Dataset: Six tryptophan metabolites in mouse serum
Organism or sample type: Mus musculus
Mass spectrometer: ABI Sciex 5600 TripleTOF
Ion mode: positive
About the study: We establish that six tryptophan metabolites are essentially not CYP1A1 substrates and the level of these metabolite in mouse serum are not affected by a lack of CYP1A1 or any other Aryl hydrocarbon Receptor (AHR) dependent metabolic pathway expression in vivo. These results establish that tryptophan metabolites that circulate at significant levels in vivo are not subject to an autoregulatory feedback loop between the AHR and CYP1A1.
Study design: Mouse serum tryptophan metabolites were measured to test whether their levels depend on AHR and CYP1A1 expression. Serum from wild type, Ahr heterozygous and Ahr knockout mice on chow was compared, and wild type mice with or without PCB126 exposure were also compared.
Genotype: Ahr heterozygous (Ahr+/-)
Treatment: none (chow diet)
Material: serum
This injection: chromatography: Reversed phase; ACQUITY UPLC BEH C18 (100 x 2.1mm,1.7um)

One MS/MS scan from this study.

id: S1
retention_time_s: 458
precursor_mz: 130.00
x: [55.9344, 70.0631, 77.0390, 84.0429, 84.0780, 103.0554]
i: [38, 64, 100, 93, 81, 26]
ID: Reads as inorganic or metal-containing ion. This scan alone may not settle the call.
